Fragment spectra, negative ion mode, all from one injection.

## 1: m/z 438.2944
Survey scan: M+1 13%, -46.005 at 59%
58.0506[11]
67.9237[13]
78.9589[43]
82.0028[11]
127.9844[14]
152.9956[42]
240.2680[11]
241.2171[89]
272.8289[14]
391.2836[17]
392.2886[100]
The ion is C25H41O6-. What was isolated is the M+1 isotope of that ion. RT = 10.8 min Energy setting: 35.

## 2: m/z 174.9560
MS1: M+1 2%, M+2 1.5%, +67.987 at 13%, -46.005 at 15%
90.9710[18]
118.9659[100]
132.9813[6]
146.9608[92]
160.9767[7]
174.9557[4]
Probably not a sample metabolite as such: calcium adduct ion, CaC3H3O6-. (p = 0.89). RT = 10.8 min Energy setting: 35.

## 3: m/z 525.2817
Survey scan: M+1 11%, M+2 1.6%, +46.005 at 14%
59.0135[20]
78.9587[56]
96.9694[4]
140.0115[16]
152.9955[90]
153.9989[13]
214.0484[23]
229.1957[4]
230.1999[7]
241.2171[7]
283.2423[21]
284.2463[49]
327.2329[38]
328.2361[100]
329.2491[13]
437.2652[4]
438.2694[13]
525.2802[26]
The ion is C27H43NO7P-. Likely class: Glycerophospholipids. What was isolated is the M+1 isotope of that ion. (p = 0.97). RT = 10.8 min Energy setting: 35.

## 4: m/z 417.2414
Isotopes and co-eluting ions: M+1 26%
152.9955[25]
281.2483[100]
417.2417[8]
[M-H]- of C21H39O6P; a weak lead is CPA(18:1(9Z)/0:0), CCCCCCCCC=CCCCCCCCC(=O)OCC1COP(=O)(O)O1 or something close to it. Likely class: Glycerophospholipids. (p = 0.66). RT = 10.8 min Energy setting: 35.
Chance of each structure for C21H39O6P [M-H]-: CPA(18:1(9Z)/0:0), CCCCCCCCC=CCCCCCCCC(=O)OCC1COP(=O)(O)O1: 0.66; not listed: 0.34
Annotated peaks: 152.9955 = C3H6O5P-; 281.2483 = C18H33O2-; 417.2417 = C21H38O6P- (precursor)

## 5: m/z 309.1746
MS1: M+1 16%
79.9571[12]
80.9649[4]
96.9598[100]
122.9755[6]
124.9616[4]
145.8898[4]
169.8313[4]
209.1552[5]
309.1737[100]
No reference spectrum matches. Tentative formulas, best first: C14H29O5S-, score 0.64. If right, neutral C14H30O5S, [M-H]-. Assuming C14H29O5S-: fragments: 209.1552 C13H21O2-, 122.9755 C2H3O4S-, 96.9598 HO4S-, 80.9649 HO3S-. RT = 10.8 min Energy setting: 35.

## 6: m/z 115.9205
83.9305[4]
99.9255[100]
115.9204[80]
Reads as inorganic or metal-containing ion. (p = 0.65). RT = 10.8 min Energy setting: 35.

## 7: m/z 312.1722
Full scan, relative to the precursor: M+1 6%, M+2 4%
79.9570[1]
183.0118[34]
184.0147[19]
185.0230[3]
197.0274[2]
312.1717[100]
Likely formula C17H28O3S ([M-H]-, ion C17H27O3S-). Likely class: Benzene and substituted derivatives. What was isolated is the M+1 isotope of that ion. (p = 0.93). RT = 10.8 min Energy setting: 35.

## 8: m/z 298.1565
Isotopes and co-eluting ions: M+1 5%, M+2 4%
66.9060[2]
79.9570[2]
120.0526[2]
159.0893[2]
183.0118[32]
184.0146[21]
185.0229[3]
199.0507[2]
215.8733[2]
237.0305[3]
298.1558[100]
Likely formula C16H26O3S ([M-H]-, ion C16H25O3S-). Likely class: Benzene and substituted derivatives. What was isolated is the M+1 isotope of that ion. (p = 0.93). RT = 10.8 min Energy setting: 35.

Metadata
Sample origin: Homo sapiens
Acquired on: Thermo Fusion Tribrid Orbitrap
Material: colon biopsy
Treatment: before FMT-AID
Clinical group: ulcerative colitis
Run details: factor: Pre-FMT; sample source: Biopsy
Study: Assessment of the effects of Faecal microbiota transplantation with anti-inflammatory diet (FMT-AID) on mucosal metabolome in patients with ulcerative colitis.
